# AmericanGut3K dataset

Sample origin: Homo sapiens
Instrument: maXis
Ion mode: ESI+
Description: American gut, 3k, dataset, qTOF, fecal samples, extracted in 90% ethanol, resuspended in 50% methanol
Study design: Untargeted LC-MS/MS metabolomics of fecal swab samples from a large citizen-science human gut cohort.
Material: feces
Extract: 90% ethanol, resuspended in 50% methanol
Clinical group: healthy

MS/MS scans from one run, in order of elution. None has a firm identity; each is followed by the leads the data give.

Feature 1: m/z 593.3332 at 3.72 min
133.084 2, 164.068 3, 211.123 5 C14H15N2+, 212.128 2, 225.137 3, 271.143 4 C16H19N2O2+, 283.144 2, 285.158 9 C17H21N2O2+, 299.176 2, 343.164 77 C19H23N2O4+, 344.171 62 C19H24N2O4+•, 345.176 13, 466.239 4, 467.242 3, 468.246 9 C26H34N3O5+ loss of C7H11NO, 469.252 8 C26H35N3O5+•, 470.258 4, 591.318 53, 593.334 100 C33H45N4O6+ (precursor)
-> Ion C33H45N4O6+, likely [M+H]+ of C33H44N4O6; structure open. Likely class: Tetrapyrroles and derivatives. Estimated probability 0.85.
Chance of each structure for C33H44N4O6 [M+H]+: CCC1=C(C)C(=O)NC1CC1=NC(=Cc2[nH]c(CC3NC(=O)C(CC)C3C)c(C)c2CCC(=O)O)C(CCC(=O)O)=C1C (in silico): 0.12; CCC=C(C)C(Cc1[nH]c(C=C2N=C(CC3NC(=O)C(C)=C3CC)C(C)=C2CCC(=O)O)c(CCC(=O)O)c1C)NC=O: 0.04; not listed: 0.84

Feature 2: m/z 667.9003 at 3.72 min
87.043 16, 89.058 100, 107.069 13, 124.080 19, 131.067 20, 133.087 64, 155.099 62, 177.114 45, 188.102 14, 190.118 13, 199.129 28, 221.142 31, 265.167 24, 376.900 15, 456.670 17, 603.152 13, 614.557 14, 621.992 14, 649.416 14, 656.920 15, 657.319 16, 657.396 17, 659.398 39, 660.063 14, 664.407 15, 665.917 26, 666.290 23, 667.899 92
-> Low-mass fragments fit 107.069 C4H11O3+, 89.058 C4H9O2+, 87.043 C4H7O2+. Often a marker: 89.058 (polyethylene glycol unit); isomers are possible.

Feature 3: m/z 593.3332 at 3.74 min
164.069 3, 211.121 4 C14H15N2+, 212.130 2, 225.136 3, 269.128 3 C16H17N2O2+, 271.142 2, 285.160 10 C17H21N2O2+, 286.165 2, 343.165 81 C19H23N2O4+, 344.171 65 C19H24N2O4+•, 345.177 20, 346.180 2, 466.233 3, 467.235 3, 468.247 10 C26H34N3O5+ loss of C7H11NO, 469.256 8 C28H37O6+ loss of C5H8N4, 470.265 5, 591.317 51, 593.333 100 C33H45N4O6+ (precursor)
-> Ion C33H45N4O6+, likely [M+H]+ of C33H44N4O6; structure open. Likely class: Tetrapyrroles and derivatives. Estimated probability 0.86.
Chance of each structure for C33H44N4O6 [M+H]+: CCC1=C(C)C(=O)NC1CC1=NC(=Cc2[nH]c(CC3NC(=O)C(CC)C3C)c(C)c2CCC(=O)O)C(CCC(=O)O)=C1C (in silico): 0.12; CCC=C(C)C(Cc1[nH]c(C=C2N=C(CC3NC(=O)C(C)=C3CC)C(C)=C2CCC(=O)O)c(CCC(=O)O)c1C)NC=O: 0.04; not listed: 0.84

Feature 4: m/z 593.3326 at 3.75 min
164.069 4 C9H10NO2+, 180.101 3, 211.120 4, 212.127 2, 225.136 3, 271.143 3, 283.140 2, 285.160 9 C17H21N2O2+, 286.162 3, 343.165 94 C19H23N2O4+, 344.171 63 C19H24N2O4+•, 345.178 21 C19H25N2O4+, 346.180 4, 466.231 4, 467.237 4, 468.250 12, 469.256 8 C28H37O6+ loss of C5H8N4, 470.263 11 C26H36N3O5+ loss of C7H9NO, 471.264 2, 591.318 52, 593.333 100 C33H45N4O6+ (precursor)
-> Ion C33H45N4O6+, likely [M+H]+ of C33H44N4O6; structure open. Likely class: Tetrapyrroles and derivatives. Estimated probability 0.86.
Chance of each structure for C33H44N4O6 [M+H]+: CCC1=C(C)C(=O)NC1CC1=NC(=Cc2[nH]c(CC3NC(=O)C(CC)C3C)c(C)c2CCC(=O)O)C(CCC(=O)O)=C1C (in silico): 0.12; CCC=C(C)C(Cc1[nH]c(C=C2N=C(CC3NC(=O)C(C)=C3CC)C(C)=C2CCC(=O)O)c(CCC(=O)O)c1C)NC=O: 0.04; not listed: 0.84

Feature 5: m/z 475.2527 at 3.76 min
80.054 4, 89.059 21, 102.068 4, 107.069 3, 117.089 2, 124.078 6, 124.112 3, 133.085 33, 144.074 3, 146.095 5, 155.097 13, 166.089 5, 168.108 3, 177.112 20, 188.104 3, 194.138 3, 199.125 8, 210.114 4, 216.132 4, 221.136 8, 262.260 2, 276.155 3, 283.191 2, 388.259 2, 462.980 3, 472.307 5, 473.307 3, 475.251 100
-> Best ion formula, uncertain: C21H40NaO10+. Another ion of the same compound would help confirm this.

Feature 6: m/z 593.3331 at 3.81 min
164.069 2, 211.124 4, 212.128 2, 225.137 2, 239.156 2, 269.128 2, 270.134 2, 271.144 3, 285.159 13 C17H21N2O2+, 286.162 2, 343.165 76 C19H23N2O4+, 344.171 65 C19H24N2O4+•, 345.176 19, 346.180 2, 466.230 3, 467.237 2, 468.248 10, 469.255 8 C28H37O6+ loss of C5H8N4, 470.262 8 C26H36N3O5+ loss of C7H9NO, 471.267 2, 591.320 37, 593.333 100 C33H45N4O6+ (precursor)
-> Ion C33H45N4O6+, likely [M+H]+ of C33H44N4O6; structure open. Likely class: Tetrapyrroles and derivatives. Estimated probability 0.86.
Chance of each structure for C33H44N4O6 [M+H]+: CCC1=C(C)C(=O)NC1CC1=NC(=Cc2[nH]c(CC3NC(=O)C(CC)C3C)c(C)c2CCC(=O)O)C(CCC(=O)O)=C1C (in silico): 0.12; CCC=C(C)C(Cc1[nH]c(C=C2N=C(CC3NC(=O)C(C)=C3CC)C(C)=C2CCC(=O)O)c(CCC(=O)O)c1C)NC=O: 0.04; not listed: 0.84

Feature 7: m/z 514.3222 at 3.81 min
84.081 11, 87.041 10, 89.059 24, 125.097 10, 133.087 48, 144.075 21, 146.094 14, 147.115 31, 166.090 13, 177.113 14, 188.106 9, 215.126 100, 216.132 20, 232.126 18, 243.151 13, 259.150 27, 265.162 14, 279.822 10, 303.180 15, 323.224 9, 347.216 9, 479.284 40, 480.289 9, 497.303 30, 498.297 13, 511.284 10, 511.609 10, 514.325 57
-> Mass differences fit H2O + NH3 to 479.284. Low-mass fragments fit 144.075 C5H10N3O2+, 89.059 C4H9O2+. Often a marker: 89.059 (polyethylene glycol unit); isomers are possible.

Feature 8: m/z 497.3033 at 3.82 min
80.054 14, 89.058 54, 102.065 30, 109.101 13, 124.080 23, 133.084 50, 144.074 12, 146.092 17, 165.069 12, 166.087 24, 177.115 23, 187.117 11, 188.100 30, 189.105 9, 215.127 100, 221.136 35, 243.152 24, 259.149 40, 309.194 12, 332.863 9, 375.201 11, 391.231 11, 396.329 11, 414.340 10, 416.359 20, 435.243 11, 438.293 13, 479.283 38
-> Low-mass fragments fit 109.101 C8H13+, 102.065 C3H8N3O+.

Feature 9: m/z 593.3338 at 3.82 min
164.071 3, 180.100 3, 211.122 5 C14H15N2+, 212.128 2, 225.138 3, 269.128 2, 283.144 2, 285.159 12 C17H21N2O2+, 286.162 3, 343.165 76 C19H23N2O4+, 344.171 67 C19H24N2O4+•, 345.177 16, 346.182 3, 466.233 3, 467.241 3, 468.248 9, 469.254 7 C28H37O6+ loss of C5H8N4, 470.264 9, 471.269 2, 591.319 48, 593.333 100 C33H45N4O6+ (precursor)
-> Ion C33H45N4O6+, likely [M+H]+ of C33H44N4O6; structure open. Likely class: Tetrapyrroles and derivatives. Estimated probability 0.86.
Chance of each structure for C33H44N4O6 [M+H]+: CCC1=C(C)C(=O)NC1CC1=NC(=Cc2[nH]c(CC3NC(=O)C(CC)C3C)c(C)c2CCC(=O)O)C(CCC(=O)O)=C1C (in silico): 0.12; CCC=C(C)C(Cc1[nH]c(C=C2N=C(CC3NC(=O)C(C)=C3CC)C(C)=C2CCC(=O)O)c(CCC(=O)O)c1C)NC=O: 0.04; not listed: 0.84

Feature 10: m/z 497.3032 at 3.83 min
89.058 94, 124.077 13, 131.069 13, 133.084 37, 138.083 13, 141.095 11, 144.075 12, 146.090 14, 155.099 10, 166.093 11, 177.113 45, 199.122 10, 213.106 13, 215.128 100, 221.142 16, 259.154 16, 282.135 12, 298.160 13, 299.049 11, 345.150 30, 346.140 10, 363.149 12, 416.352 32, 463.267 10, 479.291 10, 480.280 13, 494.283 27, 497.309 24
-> Mass differences fit H2O to 479.291. Low-mass fragments fit 144.075 C5H10N3O2+.

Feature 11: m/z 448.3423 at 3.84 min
83.088 2, 128.069 5, 137.074 2, 140.105 2, 147.108 3, 158.120 4, 161.131 4, 259.213 2, 273.216 4, 318.231 2, 428.318 13, 429.194 3, 429.312 4, 430.330 100 C27H44NO3+ loss of H2O, 431.339 19 C27H45NO3+•, 432.334 5, 433.336 2, 446.208 2, 446.269 2, 446.318 3, 448.344 6 C27H46NO4+ (precursor)
-> Composition C27H46NO4+; not identified further. This scan alone may not settle the call. Estimated probability 0.93.

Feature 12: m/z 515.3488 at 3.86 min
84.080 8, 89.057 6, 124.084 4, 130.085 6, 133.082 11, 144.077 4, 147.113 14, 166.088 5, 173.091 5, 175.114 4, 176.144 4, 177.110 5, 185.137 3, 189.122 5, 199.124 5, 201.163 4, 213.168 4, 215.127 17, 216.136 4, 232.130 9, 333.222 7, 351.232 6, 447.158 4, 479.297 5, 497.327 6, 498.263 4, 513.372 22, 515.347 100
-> Low-mass fragments fit 173.091 C7H13N2O3+, 84.080 C5H10N+. Often a marker: 84.080 (lysine or pipecolate immonium); isomers are possible.

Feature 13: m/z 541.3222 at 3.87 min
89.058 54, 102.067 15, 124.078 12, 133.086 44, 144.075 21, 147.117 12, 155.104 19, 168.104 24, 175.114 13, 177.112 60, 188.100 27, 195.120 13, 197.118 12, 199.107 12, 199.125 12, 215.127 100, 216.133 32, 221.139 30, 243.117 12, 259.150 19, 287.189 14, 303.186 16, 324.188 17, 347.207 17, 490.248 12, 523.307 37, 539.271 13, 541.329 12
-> Composition C25H49O12+; not identified further. This scan alone may not settle the call.

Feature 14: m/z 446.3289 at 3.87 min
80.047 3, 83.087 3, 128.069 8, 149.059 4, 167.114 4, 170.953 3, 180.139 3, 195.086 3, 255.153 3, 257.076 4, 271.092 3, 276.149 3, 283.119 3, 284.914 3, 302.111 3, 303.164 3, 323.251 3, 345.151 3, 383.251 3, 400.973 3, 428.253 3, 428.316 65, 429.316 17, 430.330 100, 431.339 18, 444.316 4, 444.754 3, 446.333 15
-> Composition C27H44NO4+; not identified further. This scan alone may not settle the call.

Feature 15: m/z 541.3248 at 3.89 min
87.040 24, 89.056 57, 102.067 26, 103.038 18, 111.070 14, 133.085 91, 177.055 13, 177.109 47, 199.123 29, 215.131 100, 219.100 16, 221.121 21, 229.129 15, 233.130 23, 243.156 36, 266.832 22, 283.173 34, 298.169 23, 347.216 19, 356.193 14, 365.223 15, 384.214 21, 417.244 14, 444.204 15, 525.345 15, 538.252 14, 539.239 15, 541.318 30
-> Best ion formula, uncertain: C25H49O12+. This scan alone may not settle the call. Much of the strong signal is not assigned to this ion.

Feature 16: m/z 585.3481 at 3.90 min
89.059 6 C4H9O2+, 143.107 5, 166.093 12, 177.108 9, 188.081 6, 197.121 7, 210.108 8, 215.128 100 C11H19O4+, 216.131 6, 221.132 7 C17H17+, 241.148 8, 254.149 5, 259.157 6, 276.167 8, 279.129 6, 303.177 21 C15H27O6+, 346.195 9, 347.204 17 C17H31O7+, 406.213 12, 421.236 5, 433.225 5 C17H37O12+ loss of C10H16O, 465.223 7, 504.148 8, 530.013 6, 567.324 27, 568.340 11, 583.335 10, 585.344 6 C27H53O13+ (precursor)
-> Ion C27H53O13+, likely [M+H]+ of C27H52O13; structure open. This scan alone may not settle the call. Estimated probability 0.72.
Chance of each structure for C27H52O13 [M+H]+: O=C(O)CCCCCCCC(=O)OCCOCCOCCOCCOCCOCCOCCOCCOCCO (in silico): 0.07; C#CCOCCOCCOCCOCCOCCOCCOCCOCCOCCOCCOCCOCCO: 0.05; not listed: 0.88

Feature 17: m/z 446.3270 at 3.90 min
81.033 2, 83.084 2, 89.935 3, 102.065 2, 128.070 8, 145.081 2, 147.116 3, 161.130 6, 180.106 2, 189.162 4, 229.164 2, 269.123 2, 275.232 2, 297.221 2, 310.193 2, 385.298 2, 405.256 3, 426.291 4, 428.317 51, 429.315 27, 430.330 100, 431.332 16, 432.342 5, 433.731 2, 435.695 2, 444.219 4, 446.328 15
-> Composition C27H44NO4+; not identified further. This scan alone may not settle the call.

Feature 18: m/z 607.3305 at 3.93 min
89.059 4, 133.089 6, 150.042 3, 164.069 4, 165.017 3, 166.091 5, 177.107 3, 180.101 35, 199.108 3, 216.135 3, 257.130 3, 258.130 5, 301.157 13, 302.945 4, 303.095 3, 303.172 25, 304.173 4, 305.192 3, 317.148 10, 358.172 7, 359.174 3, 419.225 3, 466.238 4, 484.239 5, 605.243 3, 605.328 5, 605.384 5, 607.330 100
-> Composition C29H51O13+; not identified further. This scan alone may not settle the call.

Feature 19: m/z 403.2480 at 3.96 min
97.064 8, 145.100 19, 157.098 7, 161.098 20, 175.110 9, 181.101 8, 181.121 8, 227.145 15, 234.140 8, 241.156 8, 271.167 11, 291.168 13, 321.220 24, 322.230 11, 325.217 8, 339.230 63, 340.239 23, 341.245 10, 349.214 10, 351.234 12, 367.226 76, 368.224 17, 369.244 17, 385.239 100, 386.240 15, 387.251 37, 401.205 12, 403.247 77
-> Composition C24H35O5+; not identified further.
